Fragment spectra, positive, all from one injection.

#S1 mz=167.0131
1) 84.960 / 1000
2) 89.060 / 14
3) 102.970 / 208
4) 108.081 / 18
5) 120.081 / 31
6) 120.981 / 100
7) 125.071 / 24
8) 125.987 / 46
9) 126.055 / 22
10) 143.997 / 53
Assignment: Reads as inorganic or metal-containing ion. Eluted at 3.1 min.

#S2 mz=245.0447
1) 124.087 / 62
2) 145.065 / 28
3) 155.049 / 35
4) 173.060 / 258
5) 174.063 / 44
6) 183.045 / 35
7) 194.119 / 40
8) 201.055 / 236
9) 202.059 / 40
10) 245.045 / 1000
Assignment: Precursor loses CO2 to 201.055. Ion C13H9O5+, likely [M+H]+ of C13H8O5; structure open. Eluted at 3.1 min.

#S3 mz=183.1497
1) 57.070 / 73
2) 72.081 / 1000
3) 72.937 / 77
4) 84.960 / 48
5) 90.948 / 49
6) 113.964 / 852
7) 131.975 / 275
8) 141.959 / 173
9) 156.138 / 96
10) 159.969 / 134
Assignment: Assigned ions: 156.138 C9H18NO+, 72.081 C4H10N+, 57.070 C4H9+. Ion C10H19N2O+, likely [M+H]+ of C10H18N2O; structure open. Much of the strong signal is not assigned to this ion. Eluted at 3.2 min.

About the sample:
Species: Homo sapiens
Mass spectrometer: Q Exactive
Preparation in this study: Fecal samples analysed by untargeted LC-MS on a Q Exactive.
Material: feces
Clinical group: inflammatory bowel disease
Dataset: IBD Stool Samples Metabolomics
Repository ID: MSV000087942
